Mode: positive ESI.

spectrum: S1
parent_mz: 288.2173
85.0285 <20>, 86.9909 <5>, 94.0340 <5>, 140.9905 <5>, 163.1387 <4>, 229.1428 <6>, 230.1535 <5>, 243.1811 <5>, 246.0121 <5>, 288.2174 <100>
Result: The ion is C15H30NO4+. RT = 228 s

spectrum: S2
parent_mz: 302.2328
85.0282 <36> (C4H5O2+), 117.0710 <2>, 177.0144 <4>, 177.1599 <3>, 179.1221 <3>, 243.1556 <12>, 244.1236 <3>, 244.1658 <2>, 281.0453 <5>, 302.2334 <100> (C16H32NO4+ precursor)
Result: Best ion formula, uncertain: C16H32NO4+. Class: Fatty Acyls. RT = 243 s

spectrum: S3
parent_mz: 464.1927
125.0944 <16>, 137.0613 <20>, 143.1053 <33>, 149.0255 <27>, 203.0725 <53> (C15H9N+•), 267.0865 <8> (C13H15O6+), 287.2279 <9>, 288.1603 <100> (C17H22NO3+), 289.1593 <31> (C21H21O+), 325.0590 <17>
Result: Best ion formula, uncertain: C23H30NO9+. A better scan would help confirm this. RT = 229 s

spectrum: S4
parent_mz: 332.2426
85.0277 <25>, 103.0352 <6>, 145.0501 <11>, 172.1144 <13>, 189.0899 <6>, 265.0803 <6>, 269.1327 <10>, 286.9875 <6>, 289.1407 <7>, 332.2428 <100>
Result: Best ion formula, uncertain: C17H34NO5+. A better scan would help confirm this. RT = 229 s

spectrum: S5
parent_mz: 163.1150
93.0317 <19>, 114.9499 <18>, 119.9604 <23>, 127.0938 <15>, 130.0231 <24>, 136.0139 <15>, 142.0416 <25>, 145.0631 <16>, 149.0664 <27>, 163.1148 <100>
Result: Best ion formula, uncertain: C8H19OS+. A better scan would help confirm this. RT = 237 s

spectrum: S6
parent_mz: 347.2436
119.0856 <11> (C9H11+), 143.0901 <7>, 163.0854 <7>, 257.1096 <8>, 265.2177 <11>, 275.2034 <27>, 293.2111 <100> (C18H29O3+ loss of 3 H2O), 294.2155 <8>, 311.2233 <63>, 312.2261 <7>
Result: Ion C18H35O6+, likely [M+H]+ of C18H34O6; structure open. A better scan would help confirm this. RT = 267 s.
Structure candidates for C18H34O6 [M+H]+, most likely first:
- Phloionic acid, O=C(O)CCCCCCCC(O)C(O)CCCCCCCC(=O)O: 0.31
- something else: 0.69

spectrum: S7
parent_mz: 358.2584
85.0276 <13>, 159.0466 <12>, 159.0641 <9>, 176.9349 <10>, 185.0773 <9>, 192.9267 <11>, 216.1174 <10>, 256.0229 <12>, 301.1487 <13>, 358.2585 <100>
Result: Best ion formula, uncertain: C19H36NO5+. A better scan would help confirm this. RT = 267 s

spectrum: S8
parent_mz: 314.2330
85.0276 <28> (C4H5O2+), 86.0318 <2>, 97.0656 <2> (C6H9O+), 153.1267 <4> (C10H17O+), 157.0511 <4>, 171.1380 <2> (C10H19O2+), 212.2043 <2>, 255.1570 <10>, 256.1677 <3>, 314.2329 <100> (C17H32NO4+ precursor)
Result: The ion is C17H32NO4+. A better scan would help confirm this. RT = 262 s

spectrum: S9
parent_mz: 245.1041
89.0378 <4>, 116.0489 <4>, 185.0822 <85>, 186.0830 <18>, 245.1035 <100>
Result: Neutral losses: C2H4O2 to 185.0822. Ranked ion formulas (unconfirmed): C12H13N4O2+, score 0.19. RT = 227 s

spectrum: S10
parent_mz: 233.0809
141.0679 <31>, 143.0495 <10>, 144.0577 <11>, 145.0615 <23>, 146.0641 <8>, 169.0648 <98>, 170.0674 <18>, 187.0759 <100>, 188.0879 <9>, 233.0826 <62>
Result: Neutral losses: CH2O2 to 187.0759, CH2O2 + H2O to 169.0648. RT = 231 s

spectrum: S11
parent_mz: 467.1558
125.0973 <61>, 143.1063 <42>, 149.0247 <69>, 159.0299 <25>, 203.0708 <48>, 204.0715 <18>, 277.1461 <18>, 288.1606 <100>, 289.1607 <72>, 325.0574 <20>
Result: Not annotated. RT = 228 s

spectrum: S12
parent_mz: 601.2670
239.1195 <26>, 284.1166 <30> (C16H16N2O3+•), 285.1214 <24> (C13H19NO6+•), 299.1374 <95> (C14H21NO6+•), 486.2649 <21> (C31H36NO4+), 504.2750 <26>, 505.2733 <29>, 584.2581 <16>, 599.2336 <17>, 601.2659 <100> (C33H37N4O7+ precursor)
Result: Best ion formula, uncertain: C33H37N4O7+. A better scan would help confirm this. RT = 267 s

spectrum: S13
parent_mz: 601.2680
225.0975 <14>, 285.1265 <14> (C21H17O+), 299.0070 <11>, 299.1405 <100> (C20H17N3+•), 300.1459 <19>, 304.1285 <15> (C15H18N3O4+), 486.2610 <22> (C29H34N4O3+•), 504.2724 <39>, 599.2451 <16>, 601.2635 <37> (C33H37N4O7+ precursor)
Result: Best ion formula, uncertain: C33H37N4O7+. A better scan would help confirm this. RT = 269 s

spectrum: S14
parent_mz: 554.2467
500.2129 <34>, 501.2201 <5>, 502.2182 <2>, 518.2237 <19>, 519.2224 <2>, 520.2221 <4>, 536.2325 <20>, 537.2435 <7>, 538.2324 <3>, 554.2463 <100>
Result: Neutral losses: 2 H2O to 518.2237. Ranked ion formulas (unconfirmed): C23H40NO14+, score 0.48. RT = 259 s

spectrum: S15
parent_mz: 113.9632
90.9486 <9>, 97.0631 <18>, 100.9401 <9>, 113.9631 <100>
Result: Reads as inorganic or metal-containing ion. A better scan would help confirm this. RT = 255 s

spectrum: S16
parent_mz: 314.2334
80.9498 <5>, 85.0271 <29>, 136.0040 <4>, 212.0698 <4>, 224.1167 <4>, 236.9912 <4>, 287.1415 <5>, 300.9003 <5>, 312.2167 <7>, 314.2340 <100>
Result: The ion is C17H32NO4+. A better scan would help confirm this. RT = 269 s

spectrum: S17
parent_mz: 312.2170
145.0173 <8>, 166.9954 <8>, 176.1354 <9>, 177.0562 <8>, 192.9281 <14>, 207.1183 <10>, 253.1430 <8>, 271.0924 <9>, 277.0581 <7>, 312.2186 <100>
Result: The ion is C17H30NO4+. A better scan would help confirm this. RT = 236 s

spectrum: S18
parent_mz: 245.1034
89.0385 <5> (C7H5+), 116.0491 <6> (C8H6N+), 117.0573 <3>, 145.0631 <5>, 185.0825 <67> (C10H9N4+ (*C(C)=NNc1nncc2ccccc12)), 186.0845 <10>, 245.1035 <100> (C12H13N4O2+ precursor)
Result: Likely methyl (2E)-2-(phthalazin-1-ylhydrazinylidene)propanoate, COC(=O)C(C)=NNc1nncc2ccccc12 (C12H12N4O2, [M+H]+). Class: Diazines. RT = 229 s.
Structure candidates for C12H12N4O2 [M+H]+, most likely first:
- methyl (2E)-2-(phthalazin-1-ylhydrazinylidene)propanoate, COC(=O)C(C)=NNc1nncc2ccccc12: 0.76
- something else: 0.24

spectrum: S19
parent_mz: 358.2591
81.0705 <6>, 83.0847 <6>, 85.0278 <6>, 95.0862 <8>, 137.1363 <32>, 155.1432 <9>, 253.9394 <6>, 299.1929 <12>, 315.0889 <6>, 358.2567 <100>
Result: Best ion formula, uncertain: C19H36NO5+. RT = 266 s

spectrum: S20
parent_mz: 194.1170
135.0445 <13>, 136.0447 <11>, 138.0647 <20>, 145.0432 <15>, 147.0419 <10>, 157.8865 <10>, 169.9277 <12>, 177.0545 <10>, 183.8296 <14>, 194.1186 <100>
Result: Best ion formula, uncertain: C11H16NO2+. A better scan would help confirm this. RT = 264 s

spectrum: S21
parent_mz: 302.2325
85.0279 <59> (C4H5O2+), 144.0968 <6>, 216.1092 <4>, 227.0784 <5>, 231.0264 <4>, 236.9708 <4>, 243.1562 <16>, 243.1873 <5>, 279.7681 <4>, 302.2329 <100> (C16H32NO4+ precursor)
Result: Best ion formula, uncertain: C16H32NO4+. Class: Fatty Acyls. RT = 240 s

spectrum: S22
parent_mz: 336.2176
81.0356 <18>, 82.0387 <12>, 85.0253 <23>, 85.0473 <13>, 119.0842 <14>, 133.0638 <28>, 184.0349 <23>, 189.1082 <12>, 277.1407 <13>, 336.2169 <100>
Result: The ion is C19H30NO4+. A better scan would help confirm this. RT = 237 s

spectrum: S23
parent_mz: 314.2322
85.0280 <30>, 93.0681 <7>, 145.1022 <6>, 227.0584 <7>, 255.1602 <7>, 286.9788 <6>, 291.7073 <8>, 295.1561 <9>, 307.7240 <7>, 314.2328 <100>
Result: Best ion formula, uncertain: C17H32NO4+. RT = 258 s

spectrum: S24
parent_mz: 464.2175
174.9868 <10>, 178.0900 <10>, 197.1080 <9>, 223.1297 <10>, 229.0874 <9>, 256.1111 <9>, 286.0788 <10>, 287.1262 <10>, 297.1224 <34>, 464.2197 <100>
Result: Best ion formula, uncertain: C26H30N3O5+. A better scan would help confirm this. RT = 234 s

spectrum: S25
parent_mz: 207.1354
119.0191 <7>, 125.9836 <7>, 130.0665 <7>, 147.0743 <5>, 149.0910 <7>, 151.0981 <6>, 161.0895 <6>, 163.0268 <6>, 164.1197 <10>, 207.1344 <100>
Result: Best ion formula, uncertain: C11H20NaO2+. Another ion of the same compound would help confirm this. RT = 250 s

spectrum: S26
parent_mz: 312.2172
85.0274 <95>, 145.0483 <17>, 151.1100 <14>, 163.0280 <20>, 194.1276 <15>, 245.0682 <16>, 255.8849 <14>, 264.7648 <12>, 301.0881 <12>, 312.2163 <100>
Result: Best ion formula, uncertain: C17H30NO4+. A better scan would help confirm this. RT = 243 s

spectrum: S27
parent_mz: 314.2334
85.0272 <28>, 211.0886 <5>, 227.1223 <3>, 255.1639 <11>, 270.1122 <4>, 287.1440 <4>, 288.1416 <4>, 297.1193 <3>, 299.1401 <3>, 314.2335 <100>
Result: The ion is C17H32NO4+. A better scan would help confirm this. RT = 264 s

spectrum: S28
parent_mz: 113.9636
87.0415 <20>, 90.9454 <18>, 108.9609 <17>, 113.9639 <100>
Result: Probably not a sample metabolite as such: iron adduct ion, FeC2H4NO+. A better scan would help confirm this. RT = 235 s

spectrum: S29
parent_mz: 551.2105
167.9360 <4>, 375.1784 <100> (C19H28NaO6+), 376.1804 <26>, 526.9892 <7>, 551.2129 <52> (C25H36NaO12+ precursor)
Result: Best ion formula, uncertain: C25H36NaO12+. RT = 245 s

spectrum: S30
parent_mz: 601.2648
212.1343 <7>, 227.1133 <7>, 243.1118 <10> (C14H15N2O2+), 271.2478 <9>, 285.1177 <10>, 299.1374 <100> (C14H21NO6+•), 300.1406 <12>, 303.1310 <16>, 504.2822 <12>, 505.2810 <8>
Result: Best ion formula, uncertain: C33H37N4O7+. Class: Tetrapyrroles and derivatives. RT = 268 s

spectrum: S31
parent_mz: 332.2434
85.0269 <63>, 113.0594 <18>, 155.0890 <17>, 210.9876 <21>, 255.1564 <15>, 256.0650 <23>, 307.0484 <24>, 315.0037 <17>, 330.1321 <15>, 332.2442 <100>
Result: Best ion formula, uncertain: C17H34NO5+. A better scan would help confirm this. Much of the strong signal is not assigned to this ion. RT = 233 s

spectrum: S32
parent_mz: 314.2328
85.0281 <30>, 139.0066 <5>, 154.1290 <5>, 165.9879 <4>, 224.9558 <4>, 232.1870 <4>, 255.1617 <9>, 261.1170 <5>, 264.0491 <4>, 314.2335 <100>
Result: Best ion formula, uncertain: C17H32NO4+. RT = 257 s

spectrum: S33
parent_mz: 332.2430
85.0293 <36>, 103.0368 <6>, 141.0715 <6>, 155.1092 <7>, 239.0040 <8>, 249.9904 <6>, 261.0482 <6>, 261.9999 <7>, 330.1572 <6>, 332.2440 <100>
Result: Best ion formula, uncertain: C17H34NO5+. A better scan would help confirm this. RT = 232 s

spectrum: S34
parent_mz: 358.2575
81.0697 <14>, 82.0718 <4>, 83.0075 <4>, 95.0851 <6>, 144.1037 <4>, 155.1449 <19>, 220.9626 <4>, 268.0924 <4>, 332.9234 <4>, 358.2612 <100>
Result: By mass alone: 95.0851 C7H11+, 81.0697 C6H9+. RT = 265 s

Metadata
Source: Homo sapiens
Mass spectrometer: maXis 4G
Preparation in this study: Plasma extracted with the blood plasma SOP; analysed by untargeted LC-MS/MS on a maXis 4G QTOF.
Material: blood plasma
Clinical group: liver cirrhosis
Dataset: Nobel twin study blood plasma
